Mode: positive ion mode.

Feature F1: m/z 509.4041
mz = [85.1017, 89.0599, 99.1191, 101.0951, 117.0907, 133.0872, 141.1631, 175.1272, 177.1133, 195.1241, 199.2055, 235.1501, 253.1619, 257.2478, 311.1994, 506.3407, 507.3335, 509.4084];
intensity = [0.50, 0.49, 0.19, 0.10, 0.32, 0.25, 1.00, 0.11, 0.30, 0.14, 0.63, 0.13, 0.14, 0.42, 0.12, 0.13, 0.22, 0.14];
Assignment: C27H57O8+; most likely C27H56O8 as [M+H]+. No structure assigned. Eluted at 6.7 min.
Fragment ions: 509.4084 C27H57O8+ precursor | 257.2478 C16H33O2+ | 199.2055 C13H27O+ | 141.1631 C10H21+ | 117.0907 C6H13O2+ | 101.0951 C6H13O+ | 85.1017 C6H13+
Ranked candidates for C27H56O8 [M+H]+: 0.19 CCCCCCCCCCOCC(C)OCC(C)OCC(C)OCCOCCOCCOCCO (in silico) | 0.81 none of these

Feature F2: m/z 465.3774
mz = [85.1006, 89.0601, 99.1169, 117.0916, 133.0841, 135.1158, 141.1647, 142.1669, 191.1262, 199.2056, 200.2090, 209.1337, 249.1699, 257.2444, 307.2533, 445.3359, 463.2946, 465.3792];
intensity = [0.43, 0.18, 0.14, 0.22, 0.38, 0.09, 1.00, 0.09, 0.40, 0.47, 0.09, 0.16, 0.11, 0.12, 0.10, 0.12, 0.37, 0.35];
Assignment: Ion formula probably C25H53O7+. This scan alone may not settle the call. Eluted at 6.7 min.

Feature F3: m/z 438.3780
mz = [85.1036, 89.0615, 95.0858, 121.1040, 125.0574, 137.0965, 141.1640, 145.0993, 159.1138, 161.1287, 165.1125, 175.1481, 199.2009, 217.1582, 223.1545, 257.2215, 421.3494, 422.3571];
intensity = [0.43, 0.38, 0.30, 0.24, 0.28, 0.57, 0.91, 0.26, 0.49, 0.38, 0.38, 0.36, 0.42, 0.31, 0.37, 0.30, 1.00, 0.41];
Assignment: Composition C23H52NO6+; not identified further. This scan alone may not settle the call. Eluted at 6.7 min.

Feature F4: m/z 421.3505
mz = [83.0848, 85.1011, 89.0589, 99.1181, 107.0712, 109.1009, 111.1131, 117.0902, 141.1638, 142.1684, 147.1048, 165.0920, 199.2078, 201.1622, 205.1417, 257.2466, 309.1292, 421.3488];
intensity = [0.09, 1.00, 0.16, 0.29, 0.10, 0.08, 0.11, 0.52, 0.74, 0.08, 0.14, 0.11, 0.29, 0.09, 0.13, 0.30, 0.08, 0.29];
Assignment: C23H49O6+; most likely C23H48O6 as [M+H]+. No structure assigned. This scan alone may not settle the call. Eluted at 6.7 min.
Fragment ions: 421.3488 C23H49O6+ precursor | 257.2466 C16H33O2+ | 141.1638 C10H21+ | 117.0902 C6H13O2+ | 109.1009 C8H13+ | 85.1011 C6H13+ | 83.0848 C6H11+

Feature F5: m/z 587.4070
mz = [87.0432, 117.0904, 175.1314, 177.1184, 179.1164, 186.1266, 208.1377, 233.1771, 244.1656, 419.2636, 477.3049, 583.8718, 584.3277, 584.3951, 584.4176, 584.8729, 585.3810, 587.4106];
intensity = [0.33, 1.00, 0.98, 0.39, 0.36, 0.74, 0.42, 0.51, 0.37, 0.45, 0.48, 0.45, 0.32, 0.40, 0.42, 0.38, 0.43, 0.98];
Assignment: Fragments with one fitting formula: 87.0432 C4H7O2+. Eluted at 6.8 min.

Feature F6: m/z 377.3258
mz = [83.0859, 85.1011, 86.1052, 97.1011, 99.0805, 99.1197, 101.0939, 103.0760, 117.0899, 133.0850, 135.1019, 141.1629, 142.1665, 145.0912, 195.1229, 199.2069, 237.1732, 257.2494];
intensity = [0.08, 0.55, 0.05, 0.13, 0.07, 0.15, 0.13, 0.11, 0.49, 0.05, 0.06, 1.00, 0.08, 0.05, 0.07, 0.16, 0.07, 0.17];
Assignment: C21H45O5+; most likely C21H44O5 as [M+H]+. No structure assigned. This scan alone may not settle the call. Eluted at 6.8 min.
Fragment ions: 195.1229 C8H19O5+ | 141.1629 C10H21+ | 135.1019 C6H15O3+ | 117.0899 C6H13O2+ | 103.0760 C5H11O2+ | 99.0805 C6H11O+ | 97.1011 C7H13+ | 85.1011 C6H13+ | 83.0859 C6H11+
Ranked candidates for C21H44O5 [M+H]+: 0.10 2-[2-[2-(2-tridecoxyethoxy)ethoxy]ethoxy]ethanol, CCCCCCCCCCCCCOCCOCCOCCOCCO | 0.90 none of these

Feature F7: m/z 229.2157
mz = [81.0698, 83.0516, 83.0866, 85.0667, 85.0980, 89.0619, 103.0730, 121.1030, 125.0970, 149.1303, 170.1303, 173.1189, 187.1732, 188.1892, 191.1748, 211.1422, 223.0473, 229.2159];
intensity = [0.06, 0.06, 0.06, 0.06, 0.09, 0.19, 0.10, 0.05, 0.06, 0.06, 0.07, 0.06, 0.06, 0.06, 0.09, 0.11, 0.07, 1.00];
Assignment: Composition C14H29O2+; not identified further. Eluted at 6.8 min.

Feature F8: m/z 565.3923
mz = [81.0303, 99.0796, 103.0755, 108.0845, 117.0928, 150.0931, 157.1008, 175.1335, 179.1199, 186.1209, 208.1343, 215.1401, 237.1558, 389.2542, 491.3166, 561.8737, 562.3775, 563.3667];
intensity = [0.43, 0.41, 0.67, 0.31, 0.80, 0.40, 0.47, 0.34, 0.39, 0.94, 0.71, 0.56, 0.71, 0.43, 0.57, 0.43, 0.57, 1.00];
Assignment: Fragments with one fitting formula: 157.1008 C12H13+, 103.0755 C5H11O2+. Eluted at 6.8 min.

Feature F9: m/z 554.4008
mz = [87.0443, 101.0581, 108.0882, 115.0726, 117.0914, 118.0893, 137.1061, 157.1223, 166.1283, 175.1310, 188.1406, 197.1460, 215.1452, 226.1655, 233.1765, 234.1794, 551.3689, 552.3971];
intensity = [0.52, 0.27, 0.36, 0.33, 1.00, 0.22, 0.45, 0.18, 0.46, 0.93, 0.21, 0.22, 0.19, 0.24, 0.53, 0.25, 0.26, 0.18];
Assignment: Fragments with one fitting formula: 157.1223 C9H17O2+, 117.0914 C6H13O2+, 87.0443 C4H7O2+. Eluted at 6.8 min.

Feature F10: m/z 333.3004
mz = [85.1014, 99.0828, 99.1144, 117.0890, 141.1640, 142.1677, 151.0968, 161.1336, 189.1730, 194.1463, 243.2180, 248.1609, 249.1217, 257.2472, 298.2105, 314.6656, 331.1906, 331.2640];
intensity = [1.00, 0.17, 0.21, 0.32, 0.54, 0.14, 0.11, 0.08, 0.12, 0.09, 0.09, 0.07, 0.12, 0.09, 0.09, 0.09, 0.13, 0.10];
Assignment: Ion formula probably C19H41O4+. Eluted at 6.8 min.
Fragment ions: 257.2472 C16H33O2+ | 151.0968 C6H15O4+ | 141.1640 C10H21+ | 85.1014 C6H13+
Ranked candidates for C19H40O4 [M+H]+: 0.21 2-[2-(2-tridecoxyethoxy)ethoxy]ethanol, CCCCCCCCCCCCCOCCOCCOCCO | 0.07 2-[2-[2-(2-propylheptoxy)propoxy]propoxy]propan-1-ol, CCCCCC(CCC)COC(C)COC(C)COC(C)CO | 0.06 CCCCCC(C)C(C)(C)OC(C)COC(C)COC(C)CO | 0.05 2-[2-[2-(4-methylnonan-4-yloxy)propoxy]propoxy]propan-1-ol, CCCCCC(C)(CCC)OC(C)COC(C)COC(C)CO | 0.05 2-[2-(2-decoxypropoxy)propoxy]propan-1-ol, CCCCCCCCCCOC(C)COC(C)COC(C)CO | 0.56 none of these

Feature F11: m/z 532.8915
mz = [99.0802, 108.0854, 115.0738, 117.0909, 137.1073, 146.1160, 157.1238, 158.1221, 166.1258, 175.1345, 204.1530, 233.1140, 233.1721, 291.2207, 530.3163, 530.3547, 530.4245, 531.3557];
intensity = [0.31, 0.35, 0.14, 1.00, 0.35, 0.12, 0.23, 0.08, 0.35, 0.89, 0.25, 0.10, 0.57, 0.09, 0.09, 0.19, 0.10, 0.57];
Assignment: Fragments with one fitting formula: 137.1073 C8H13N2+, 117.0909 C6H13O2+, 99.0802 C6H11O+. Eluted at 6.8 min.

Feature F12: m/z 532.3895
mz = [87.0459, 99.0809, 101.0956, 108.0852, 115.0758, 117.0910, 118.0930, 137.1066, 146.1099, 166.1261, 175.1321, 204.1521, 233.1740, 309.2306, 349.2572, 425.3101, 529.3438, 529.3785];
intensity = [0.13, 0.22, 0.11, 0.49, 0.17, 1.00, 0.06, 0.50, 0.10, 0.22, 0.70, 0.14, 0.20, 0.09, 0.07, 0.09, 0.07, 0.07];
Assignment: Fragments with one fitting formula: 137.1066 C8H13N2+, 117.0910 C6H13O2+, 115.0758 C6H11O2+, 101.0956 C6H13O+, 99.0809 C6H11O+. Eluted at 6.8 min.

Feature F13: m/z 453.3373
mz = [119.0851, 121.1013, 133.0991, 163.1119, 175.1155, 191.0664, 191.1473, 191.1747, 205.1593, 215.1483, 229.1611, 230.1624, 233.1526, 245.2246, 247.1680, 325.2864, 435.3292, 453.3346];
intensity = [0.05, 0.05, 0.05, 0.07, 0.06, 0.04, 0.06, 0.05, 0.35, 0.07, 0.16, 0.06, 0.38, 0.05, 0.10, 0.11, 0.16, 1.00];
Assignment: Ion formula probably C30H45O3+. Eluted at 6.8 min.

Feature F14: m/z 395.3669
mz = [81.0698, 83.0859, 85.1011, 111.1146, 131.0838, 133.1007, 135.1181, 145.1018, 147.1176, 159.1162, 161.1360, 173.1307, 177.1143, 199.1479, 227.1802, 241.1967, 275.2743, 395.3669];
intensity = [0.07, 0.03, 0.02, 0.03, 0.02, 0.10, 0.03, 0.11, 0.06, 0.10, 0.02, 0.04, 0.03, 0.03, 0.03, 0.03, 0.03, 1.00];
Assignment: Composition C29H47+; not identified further. This scan alone may not settle the call. Eluted at 6.8 min.
Fragment ions: 395.3669 C29H47+ precursor | 199.1479 C15H19+ | 159.1162 C12H15+ | 145.1018 C11H13+ | 133.1007 C10H13+ | 85.1011 C6H13+ | 83.0859 C6H11+ | 81.0698 C6H9+
Ranked candidates: 0.11 Ikshusterol, CCC(CCC(C)C1CCC2C3C(O)C=C4CC(O)CCC4(C)C3CCC12C)C(C)C as [M+H-2H2O]+ | 0.09 CCC(CCC(C)C1CCC2C3C=CC4=CC=CCC4(C)C3CCC12C)C(C)C as [M+H]+ | 0.04 C=C1C(C)C=C(C=CC2=CCCC3(C)C2CCC3C(C)CCCC(C)C)CC1C as [M+H]+ | 0.76 none of these

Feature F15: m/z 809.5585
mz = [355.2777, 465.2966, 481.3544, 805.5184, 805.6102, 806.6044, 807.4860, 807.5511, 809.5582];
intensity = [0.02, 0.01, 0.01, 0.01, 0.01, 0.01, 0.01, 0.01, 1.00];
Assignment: Ion formula probably C43H83KN2O7P+. This ion alone may not settle the call. Eluted at 6.9 min.
